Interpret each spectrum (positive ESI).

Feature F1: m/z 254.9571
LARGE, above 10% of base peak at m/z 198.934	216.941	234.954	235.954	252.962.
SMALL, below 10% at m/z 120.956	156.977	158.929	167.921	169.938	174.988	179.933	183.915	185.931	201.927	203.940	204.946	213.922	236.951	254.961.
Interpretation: Reads as inorganic or metal-containing ion. Retention time: 7 s.

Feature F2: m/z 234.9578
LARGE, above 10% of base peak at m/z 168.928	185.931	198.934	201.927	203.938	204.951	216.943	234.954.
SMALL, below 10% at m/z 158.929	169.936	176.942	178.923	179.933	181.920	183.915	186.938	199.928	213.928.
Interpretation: Reads as inorganic or metal-containing ion. Retention time: 9 s.

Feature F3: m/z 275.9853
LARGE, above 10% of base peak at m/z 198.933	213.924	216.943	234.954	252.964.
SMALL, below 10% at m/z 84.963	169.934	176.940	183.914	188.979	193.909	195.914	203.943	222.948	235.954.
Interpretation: Reads as inorganic or metal-containing ion. Retention time: 11 s.

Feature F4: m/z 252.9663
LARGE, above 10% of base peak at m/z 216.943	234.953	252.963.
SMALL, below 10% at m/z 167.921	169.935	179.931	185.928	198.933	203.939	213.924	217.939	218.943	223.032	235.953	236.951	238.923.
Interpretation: Reads as inorganic or metal-containing ion. Retention time: 11 s.

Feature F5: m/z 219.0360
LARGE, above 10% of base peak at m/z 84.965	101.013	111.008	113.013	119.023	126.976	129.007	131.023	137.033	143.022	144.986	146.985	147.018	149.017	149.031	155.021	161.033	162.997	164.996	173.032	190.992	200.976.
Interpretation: Mass differences fit CH2O2 + H2O to 155.021. Retention time: 18 s.

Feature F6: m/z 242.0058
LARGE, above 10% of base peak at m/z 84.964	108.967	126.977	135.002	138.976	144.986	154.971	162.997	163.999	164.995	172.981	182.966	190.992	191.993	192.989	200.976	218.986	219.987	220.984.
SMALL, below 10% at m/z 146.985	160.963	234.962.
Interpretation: Reads as inorganic or metal-containing ion. Retention time: 19 s.

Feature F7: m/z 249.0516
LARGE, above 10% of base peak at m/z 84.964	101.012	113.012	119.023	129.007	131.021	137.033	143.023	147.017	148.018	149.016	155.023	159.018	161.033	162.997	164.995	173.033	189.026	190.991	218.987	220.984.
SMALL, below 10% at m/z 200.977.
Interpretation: Likely calcium adduct ion: CaC11H14N2Cl+. Retention time: 20 s.

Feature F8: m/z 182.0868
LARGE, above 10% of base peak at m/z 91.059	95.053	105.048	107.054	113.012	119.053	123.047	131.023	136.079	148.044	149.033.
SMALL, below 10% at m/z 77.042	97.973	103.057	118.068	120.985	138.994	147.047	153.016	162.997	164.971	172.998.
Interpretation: Ranked ion formulas (unconfirmed): C6H16NO3S+ 0.36. Mass differences fit C2H5NO2 to 107.054. Retention time: 24 s.

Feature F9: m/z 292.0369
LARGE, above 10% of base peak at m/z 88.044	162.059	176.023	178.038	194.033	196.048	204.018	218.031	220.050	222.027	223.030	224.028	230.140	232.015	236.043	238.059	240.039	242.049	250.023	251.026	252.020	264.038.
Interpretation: Reads as metal adduct ion. Retention time: 39 s.

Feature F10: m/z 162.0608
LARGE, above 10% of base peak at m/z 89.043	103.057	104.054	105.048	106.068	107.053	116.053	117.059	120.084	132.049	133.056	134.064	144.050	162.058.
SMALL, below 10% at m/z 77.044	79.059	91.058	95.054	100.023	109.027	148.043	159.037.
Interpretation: Ion C6H12NO2S+, likely [M+H]+ of C6H11NO2S; structure open. Retention time: 50 s.
Peak formulas, by exact mass: m/z 162.058 precursor; m/z 148.043 C5H10NO2S+; m/z 144.050 C6H10NOS+; m/z 134.064 C5H12NOS+; m/z 132.049 C5H10NOS+; m/z 116.053 C5H10NS+; m/z 107.053 C4H11OS+; m/z 106.068 C4H12NS+; m/z 104.054 C4H10NS+; m/z 103.057 C5H11S+; m/z 100.023 C4H6NS+; m/z 91.058 C4H11S+; m/z 89.043 C4H9S+

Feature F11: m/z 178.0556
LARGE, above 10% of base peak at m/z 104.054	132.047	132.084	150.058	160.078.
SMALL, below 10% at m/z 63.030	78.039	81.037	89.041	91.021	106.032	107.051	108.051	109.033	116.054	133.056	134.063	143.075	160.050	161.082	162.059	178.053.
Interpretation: Ion C6H12NO3S+, likely [M+H]+ of C6H11NO3S; structure open. Retention time: 52 s.
Peak formulas, by exact mass: m/z 178.053 precursor; m/z 150.058 C5H12NO2S+; m/z 134.063 C5H12NOS+; m/z 116.054 C5H10NS+; m/z 109.033 C3H9O2S+; m/z 106.032 C3H8NOS+; m/z 104.054 C4H10NS+; m/z 91.021 C3H7OS+
Structure candidates for C6H11NO3S [M+H]+, most likely first: N-formyl-l-methionine, CSCCC(NC=O)C(=O)O, p=11%; 2-acetamido-4-sulfanylbutanoic acid, CC(=O)NC(CCS)C(=O)O, p=7%; not listed, p=82%

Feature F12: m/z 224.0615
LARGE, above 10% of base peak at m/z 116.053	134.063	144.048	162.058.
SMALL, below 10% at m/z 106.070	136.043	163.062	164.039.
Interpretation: Ranked ion formulas (unconfirmed): C7H14NO5S+ 0.19. Retention time: 52 s.

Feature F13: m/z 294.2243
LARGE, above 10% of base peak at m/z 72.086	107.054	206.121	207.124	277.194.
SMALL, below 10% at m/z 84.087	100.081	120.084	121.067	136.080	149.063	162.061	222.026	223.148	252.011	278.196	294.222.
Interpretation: Ranked ion formulas (unconfirmed): C13H32N3O2S+ 0.27. Retention time: 60 s.

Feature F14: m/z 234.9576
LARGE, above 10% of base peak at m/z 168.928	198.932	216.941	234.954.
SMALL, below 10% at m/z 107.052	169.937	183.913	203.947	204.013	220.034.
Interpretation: Reads as inorganic or metal-containing ion. Retention time: 112 s.

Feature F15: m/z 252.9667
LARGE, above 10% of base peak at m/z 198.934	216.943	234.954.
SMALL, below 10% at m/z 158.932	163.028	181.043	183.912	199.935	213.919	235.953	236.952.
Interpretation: Reads as inorganic or metal-containing ion. Retention time: 113 s.

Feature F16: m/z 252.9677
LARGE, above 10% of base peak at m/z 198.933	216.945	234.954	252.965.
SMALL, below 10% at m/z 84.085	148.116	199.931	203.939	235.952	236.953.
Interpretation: Reads as inorganic or metal-containing ion. Retention time: 139 s.

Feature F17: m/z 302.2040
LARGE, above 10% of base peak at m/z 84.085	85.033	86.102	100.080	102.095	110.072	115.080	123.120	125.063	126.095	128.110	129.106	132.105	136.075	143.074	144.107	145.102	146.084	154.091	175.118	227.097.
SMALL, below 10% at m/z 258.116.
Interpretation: No annotation. Retention time: 159 s.

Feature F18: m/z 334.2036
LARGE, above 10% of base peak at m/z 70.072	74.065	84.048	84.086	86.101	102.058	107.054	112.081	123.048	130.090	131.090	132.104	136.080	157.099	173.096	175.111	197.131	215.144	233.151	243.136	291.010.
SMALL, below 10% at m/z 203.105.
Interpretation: Best ion formula, uncertain: C16H32NO4S+. The call may need more than this one scan. Much of the strong signal is not assigned to this ion. Retention time: 164 s.

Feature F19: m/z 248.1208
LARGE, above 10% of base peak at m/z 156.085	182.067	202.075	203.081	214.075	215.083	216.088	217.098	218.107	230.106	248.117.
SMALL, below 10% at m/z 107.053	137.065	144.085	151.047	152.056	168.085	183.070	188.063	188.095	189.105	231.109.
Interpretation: Reads as metal adduct ion. Retention time: 165 s.

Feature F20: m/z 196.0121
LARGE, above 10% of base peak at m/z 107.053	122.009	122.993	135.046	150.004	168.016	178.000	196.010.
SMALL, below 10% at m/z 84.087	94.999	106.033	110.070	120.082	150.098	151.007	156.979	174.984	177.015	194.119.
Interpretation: Best ion formula, uncertain: C4H6NO8+. Retention time: 166 s.
Peak formulas, by exact mass: m/z 196.010 precursor; m/z 178.000 C4H4NO7+; m/z 168.016 C3H6NO7+; m/z 150.004 C3H4NO6+; m/z 122.993 C2H3O6+; m/z 122.009 C2H4NO5+; m/z 94.999 CH3O5+

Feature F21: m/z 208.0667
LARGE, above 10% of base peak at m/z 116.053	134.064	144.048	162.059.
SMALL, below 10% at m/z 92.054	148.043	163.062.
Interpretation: Best ion formula, uncertain: C7H14NO4S+. Another ion of the same compound would help confirm this. Retention time: 171 s.
Peak formulas, by exact mass: m/z 162.059 C6H12NO2S+; m/z 148.043 C5H10NO2S+; m/z 144.048 C6H10NOS+; m/z 134.064 C5H12NOS+; m/z 116.053 C5H10NS+

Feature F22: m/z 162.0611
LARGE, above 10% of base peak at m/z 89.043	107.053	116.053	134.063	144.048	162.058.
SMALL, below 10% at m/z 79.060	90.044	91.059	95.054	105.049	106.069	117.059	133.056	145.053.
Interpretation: Ion C6H12NO2S+, likely [M+H]+ of C6H11NO2S; structure open. Retention time: 172 s.
Peak formulas, by exact mass: m/z 162.058 precursor; m/z 144.048 C6H10NOS+; m/z 134.063 C5H12NOS+; m/z 116.053 C5H10NS+; m/z 107.053 C4H11OS+; m/z 106.069 C4H12NS+; m/z 91.059 C4H11S+; m/z 89.043 C4H9S+

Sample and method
Source: Mus musculus
Instrument: impact
Preparation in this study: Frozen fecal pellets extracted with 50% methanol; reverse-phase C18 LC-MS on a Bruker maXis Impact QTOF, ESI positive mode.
This injection: method: LC-MS C18 positive ESI, maXis Impact; material: feces; extract: 50% methanol; health: Chagas disease (infected); treatment: Trypanosoma cruzi infection (CL+Luc); latitude and longitude as deposited: 32.84 N, 117.26 W; infection phase: post; time: day 49 post-infection
